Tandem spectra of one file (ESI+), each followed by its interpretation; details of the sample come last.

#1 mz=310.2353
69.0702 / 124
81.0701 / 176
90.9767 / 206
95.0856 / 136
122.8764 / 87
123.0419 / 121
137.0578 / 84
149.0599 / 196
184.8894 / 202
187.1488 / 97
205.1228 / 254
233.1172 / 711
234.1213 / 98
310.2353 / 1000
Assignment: The ion is C16H33NNaO3+. Another ion of the same compound would help confirm this. Retention time: 4.8 min.

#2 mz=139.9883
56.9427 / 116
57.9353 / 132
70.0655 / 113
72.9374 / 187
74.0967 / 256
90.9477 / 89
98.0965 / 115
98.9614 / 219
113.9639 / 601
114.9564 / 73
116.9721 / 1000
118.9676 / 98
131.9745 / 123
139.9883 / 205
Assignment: Likely inorganic or metal-containing ion. Retention time: 4.8 min.

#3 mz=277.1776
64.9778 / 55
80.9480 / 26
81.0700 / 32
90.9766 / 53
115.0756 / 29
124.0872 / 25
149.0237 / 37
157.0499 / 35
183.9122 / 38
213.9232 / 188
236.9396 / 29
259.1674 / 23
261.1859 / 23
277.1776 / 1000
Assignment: The ion is C15H26NaO3+. Another ion of the same compound would help confirm this. Retention time: 4.8 min.

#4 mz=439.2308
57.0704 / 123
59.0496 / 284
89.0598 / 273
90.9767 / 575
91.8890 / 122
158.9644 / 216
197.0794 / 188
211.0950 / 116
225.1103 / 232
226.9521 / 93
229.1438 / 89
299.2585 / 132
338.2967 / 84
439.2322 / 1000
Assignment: Fragments with one fitting formula: 89.0598 C4H9O2+, 59.0496 C3H7O+. Commonly read as 89.0598 (polyethylene glycol unit), though other structures fit. No formula scored well. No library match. Retention time: 5.0 min.

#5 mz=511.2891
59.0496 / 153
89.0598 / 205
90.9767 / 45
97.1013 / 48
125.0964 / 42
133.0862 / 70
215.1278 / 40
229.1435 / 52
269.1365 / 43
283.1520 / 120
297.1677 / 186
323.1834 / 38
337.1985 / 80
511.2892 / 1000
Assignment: Likely formula C25H44O9 ([M+Na]+, ion C25H44NaO9+). Another ion of the same compound would help confirm this. Retention time: 4.9 min.
Peaks: m/z 59.0496 C3H7O+ | m/z 89.0598 C4H9O2+ | m/z 97.1013 C7H13+ | m/z 125.0964 C8H13O+ | m/z 133.0862 C6H13O3+ | m/z 215.1278 C11H19O4+ | m/z 229.1435 C12H21O4+ | m/z 269.1365 C12H22NaO5+ | m/z 283.1520 C13H24NaO5+ | m/z 297.1677 C14H26NaO5+ | m/z 323.1834 C16H28NaO5+ | m/z 337.1985 C17H30NaO5+ | m/z 511.2892 C25H44NaO9+ (precursor)

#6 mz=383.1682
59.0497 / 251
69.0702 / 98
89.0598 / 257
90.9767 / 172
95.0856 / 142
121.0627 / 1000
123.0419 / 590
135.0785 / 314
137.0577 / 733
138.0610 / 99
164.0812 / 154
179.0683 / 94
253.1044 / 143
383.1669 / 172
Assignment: Fragments with one fitting formula: 95.0856 C7H11+, 89.0598 C4H9O2+, 69.0702 C5H9+, 59.0497 C3H7O+. Commonly read as 89.0598 (polyethylene glycol unit), though other structures fit. Ranked ion formulas (unconfirmed): C17H28NaO8+, score 0.20. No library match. Retention time: 4.9 min.

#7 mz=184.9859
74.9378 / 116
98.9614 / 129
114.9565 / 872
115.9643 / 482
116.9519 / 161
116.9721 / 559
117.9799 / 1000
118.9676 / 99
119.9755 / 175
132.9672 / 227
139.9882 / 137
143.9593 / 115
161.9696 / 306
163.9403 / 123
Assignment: Likely inorganic or metal-containing ion. Retention time: 4.8 min.

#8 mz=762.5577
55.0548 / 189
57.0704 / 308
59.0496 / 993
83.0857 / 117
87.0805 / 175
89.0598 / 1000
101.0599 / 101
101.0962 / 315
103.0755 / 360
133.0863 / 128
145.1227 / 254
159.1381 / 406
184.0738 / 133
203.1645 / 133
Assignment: Tentative composition C37H80NO14+. Class: Organooxygen compounds. Retention time: 4.9 min.
Peaks: m/z 55.0548 C4H7+ | m/z 57.0704 C4H9+ | m/z 59.0496 C3H7O+ | m/z 83.0857 C6H11+ | m/z 87.0805 C5H11O+ | m/z 89.0598 C4H9O2+ | m/z 101.0599 C5H9O2+ | m/z 101.0962 C6H13O+ | m/z 103.0755 C5H11O2+ | m/z 133.0863 C6H13O3+ | m/z 145.1227 C8H17O2+ | m/z 159.1381 C9H19O2+ | m/z 184.0738 C9H12O4+• | m/z 203.1645 C11H23O3+

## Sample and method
Organism: Homo sapiens
MS platform: Q Exactive
Study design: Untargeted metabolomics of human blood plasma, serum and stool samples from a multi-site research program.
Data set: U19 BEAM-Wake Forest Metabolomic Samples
